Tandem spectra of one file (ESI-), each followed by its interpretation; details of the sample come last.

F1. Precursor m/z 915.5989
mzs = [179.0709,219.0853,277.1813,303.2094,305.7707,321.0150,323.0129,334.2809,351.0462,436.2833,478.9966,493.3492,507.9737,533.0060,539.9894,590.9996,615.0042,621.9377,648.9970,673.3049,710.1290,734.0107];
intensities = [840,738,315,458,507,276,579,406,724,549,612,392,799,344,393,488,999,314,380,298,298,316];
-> Tentative composition C56H83O10-. Much of the strong signal is not assigned to this ion. RT = 8.4 min Collision energy 40.

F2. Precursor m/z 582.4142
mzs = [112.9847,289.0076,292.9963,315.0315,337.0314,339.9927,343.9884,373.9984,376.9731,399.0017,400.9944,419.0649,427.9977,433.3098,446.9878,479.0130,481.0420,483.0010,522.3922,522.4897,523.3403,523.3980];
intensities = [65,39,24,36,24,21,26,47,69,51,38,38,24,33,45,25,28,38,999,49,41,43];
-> Losses from the precursor: C2H4O2 to 522.3922. Formula candidates: C29H61NO8P- 0.42. RT = 8.4 min Collision energy 20.

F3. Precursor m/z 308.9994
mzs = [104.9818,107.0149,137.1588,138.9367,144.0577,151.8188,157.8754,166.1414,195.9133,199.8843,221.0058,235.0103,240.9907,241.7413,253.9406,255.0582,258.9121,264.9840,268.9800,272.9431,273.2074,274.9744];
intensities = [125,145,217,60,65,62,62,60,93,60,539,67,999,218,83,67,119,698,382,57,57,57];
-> Tentative composition C12H3F6O3-. Much of the strong signal is not assigned to this ion. RT = 8.6 min Collision energy 20.

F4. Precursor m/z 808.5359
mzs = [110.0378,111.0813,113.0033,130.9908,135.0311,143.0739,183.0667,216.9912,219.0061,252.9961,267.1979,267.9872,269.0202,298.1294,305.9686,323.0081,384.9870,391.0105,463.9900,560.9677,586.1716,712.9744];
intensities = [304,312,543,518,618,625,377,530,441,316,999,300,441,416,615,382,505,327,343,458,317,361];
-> Unassigned. The spectrum may be mixed. RT = 8.8 min Collision energy 40.

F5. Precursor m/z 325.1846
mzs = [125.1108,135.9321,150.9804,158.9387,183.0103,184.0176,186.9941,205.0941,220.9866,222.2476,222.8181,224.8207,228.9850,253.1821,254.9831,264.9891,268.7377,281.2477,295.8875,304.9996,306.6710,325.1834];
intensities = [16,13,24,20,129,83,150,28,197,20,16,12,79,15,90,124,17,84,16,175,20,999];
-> Tentative composition C18H29O3S-. This scan alone may not settle the call. RT = 8.9 min Collision energy 20.

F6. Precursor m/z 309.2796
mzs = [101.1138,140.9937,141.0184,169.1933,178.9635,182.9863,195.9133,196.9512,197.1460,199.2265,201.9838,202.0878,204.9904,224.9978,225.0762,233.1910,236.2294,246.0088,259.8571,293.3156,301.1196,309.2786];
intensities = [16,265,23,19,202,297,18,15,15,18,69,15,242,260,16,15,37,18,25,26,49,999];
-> Tentative composition C20H37O2-. Much of the strong signal is not assigned to this ion. RT = 8.9 min Collision energy 20.

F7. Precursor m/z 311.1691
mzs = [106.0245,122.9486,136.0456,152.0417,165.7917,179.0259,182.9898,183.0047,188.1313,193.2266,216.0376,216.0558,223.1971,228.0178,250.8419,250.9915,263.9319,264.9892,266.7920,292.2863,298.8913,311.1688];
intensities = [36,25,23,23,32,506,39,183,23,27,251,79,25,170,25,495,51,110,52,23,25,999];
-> Tentative composition C17H27O3S-. This scan alone may not settle the call. Much of the strong signal is not assigned to this ion. The spectrum may be mixed. RT = 8.9 min Collision energy 20.

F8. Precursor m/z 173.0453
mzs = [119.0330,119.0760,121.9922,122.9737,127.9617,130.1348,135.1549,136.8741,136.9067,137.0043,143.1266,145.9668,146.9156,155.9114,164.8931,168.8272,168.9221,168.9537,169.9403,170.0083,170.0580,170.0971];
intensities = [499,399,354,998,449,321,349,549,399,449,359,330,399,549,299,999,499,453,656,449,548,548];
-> Tentative composition C7H9O5-. Much of the strong signal is not assigned to this ion. RT = 8.9 min Collision energy 40.

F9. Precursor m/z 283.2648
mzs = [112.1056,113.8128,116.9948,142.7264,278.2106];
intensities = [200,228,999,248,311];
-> Tentative composition C18H35O2-. Much of the strong signal is not assigned to this ion. RT = 8.9 min Collision energy 40.

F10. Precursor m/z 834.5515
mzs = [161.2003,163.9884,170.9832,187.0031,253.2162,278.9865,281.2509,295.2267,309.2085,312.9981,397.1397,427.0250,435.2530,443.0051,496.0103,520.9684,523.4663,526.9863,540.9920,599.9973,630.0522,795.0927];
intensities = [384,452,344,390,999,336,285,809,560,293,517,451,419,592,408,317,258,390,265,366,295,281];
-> Tentative composition C43H81NO12P-. The spectrum may be mixed. RT = 9.0 min Collision energy 40.

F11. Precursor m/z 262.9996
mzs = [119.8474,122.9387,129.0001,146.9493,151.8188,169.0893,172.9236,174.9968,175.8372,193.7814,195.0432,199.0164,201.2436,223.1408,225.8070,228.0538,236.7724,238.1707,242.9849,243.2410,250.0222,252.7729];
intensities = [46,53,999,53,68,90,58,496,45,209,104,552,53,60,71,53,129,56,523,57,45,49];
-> Tentative composition C9H9Cl2N2O3-. RT = 9.0 min Collision energy 20.

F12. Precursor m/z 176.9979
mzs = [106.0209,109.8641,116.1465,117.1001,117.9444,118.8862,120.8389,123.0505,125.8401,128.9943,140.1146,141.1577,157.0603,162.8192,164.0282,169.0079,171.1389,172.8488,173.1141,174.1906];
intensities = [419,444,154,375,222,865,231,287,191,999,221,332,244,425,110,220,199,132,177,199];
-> Losses from the precursor: CH4S to 128.9943. RT = 9.1 min Collision energy 20.

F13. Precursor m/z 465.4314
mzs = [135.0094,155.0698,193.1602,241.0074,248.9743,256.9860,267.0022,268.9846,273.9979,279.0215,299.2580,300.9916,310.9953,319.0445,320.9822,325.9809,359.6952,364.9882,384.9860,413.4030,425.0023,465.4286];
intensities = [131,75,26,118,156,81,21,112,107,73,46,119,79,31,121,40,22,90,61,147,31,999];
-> Tentative composition C30H57O3-. The spectrum may be mixed. RT = 9.1 min Collision energy 20.

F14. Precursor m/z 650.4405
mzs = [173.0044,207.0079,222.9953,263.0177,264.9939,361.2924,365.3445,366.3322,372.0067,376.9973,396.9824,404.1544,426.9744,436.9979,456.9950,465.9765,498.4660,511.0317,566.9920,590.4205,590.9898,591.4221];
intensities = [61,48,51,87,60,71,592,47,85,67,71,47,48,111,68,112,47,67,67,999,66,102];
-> Composition C33H65NO9P-; not identified further. This scan alone may not settle the call. RT = 9.2 min Collision energy 20.

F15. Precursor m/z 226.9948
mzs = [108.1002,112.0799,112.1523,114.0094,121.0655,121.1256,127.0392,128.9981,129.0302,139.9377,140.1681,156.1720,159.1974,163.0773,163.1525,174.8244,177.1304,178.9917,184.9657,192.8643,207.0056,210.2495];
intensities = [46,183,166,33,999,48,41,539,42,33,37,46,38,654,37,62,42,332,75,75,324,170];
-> Losses from the precursor: CH4S to 178.9917. RT = 9.2 min Collision energy 20.

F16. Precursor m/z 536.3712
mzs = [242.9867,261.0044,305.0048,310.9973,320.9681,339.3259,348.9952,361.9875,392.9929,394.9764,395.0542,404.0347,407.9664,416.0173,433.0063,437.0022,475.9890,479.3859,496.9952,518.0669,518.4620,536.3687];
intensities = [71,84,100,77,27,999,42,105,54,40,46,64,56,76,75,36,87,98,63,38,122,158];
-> Formula candidates: C27H55NO7P- 0.22. The spectrum may be mixed. RT = 9.3 min Collision energy 20.

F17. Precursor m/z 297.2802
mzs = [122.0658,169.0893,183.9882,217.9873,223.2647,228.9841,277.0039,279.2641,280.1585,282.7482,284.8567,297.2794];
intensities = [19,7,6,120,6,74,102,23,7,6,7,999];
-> Likely formula C19H38O2 ([M-H]-, ion C19H37O2-). RT = 9.5 min Collision energy 20.

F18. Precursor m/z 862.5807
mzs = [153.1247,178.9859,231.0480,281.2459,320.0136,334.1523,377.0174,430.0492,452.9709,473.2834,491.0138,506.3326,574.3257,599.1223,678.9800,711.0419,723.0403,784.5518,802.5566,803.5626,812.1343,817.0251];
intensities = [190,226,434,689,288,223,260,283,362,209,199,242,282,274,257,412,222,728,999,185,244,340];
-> Tentative composition C45H85NO12P-. RT = 9.5 min Collision energy 20.

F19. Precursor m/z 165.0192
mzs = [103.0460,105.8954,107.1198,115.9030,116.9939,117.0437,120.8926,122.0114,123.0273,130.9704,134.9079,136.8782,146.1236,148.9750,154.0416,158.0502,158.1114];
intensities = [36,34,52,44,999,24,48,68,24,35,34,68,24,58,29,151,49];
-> Tentative composition C8H5O4-. Much of the strong signal is not assigned to this ion. RT = 9.5 min Collision energy 20.

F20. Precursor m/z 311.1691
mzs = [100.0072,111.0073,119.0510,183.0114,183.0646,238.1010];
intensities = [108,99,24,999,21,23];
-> Formula candidates: C17H27O3S- 0.28. RT = 9.5 min Collision energy 40.

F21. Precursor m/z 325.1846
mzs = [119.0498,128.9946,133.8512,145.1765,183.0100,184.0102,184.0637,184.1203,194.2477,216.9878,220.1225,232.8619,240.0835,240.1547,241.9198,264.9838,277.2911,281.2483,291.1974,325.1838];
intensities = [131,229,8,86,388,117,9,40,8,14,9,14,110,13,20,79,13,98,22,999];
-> Tentative composition C18H29O3S-. This scan alone may not settle the call. RT = 9.6 min Collision energy 20.

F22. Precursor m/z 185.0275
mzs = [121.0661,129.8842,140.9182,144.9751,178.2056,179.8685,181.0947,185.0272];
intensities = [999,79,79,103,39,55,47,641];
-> Formula candidates: C8H9O3S- 0.60. The first would be C8H10O3S as [M-H]-. RT = 9.6 min Collision energy 20.

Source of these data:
Acquired on: Agilent 6560 Ion Mobility
Method: negative mode, DDA, reversed phase lipidomics
Run type: pooled QC
Sample metadata: material: Kidney; chromatography: Reversed phase; Thermo Hypersil GOLD aQ (100 x 2.1mm,1.9um)
Title: Hypertonic stress promotes intracellular lipid accumulation via glutamine anaplerosis
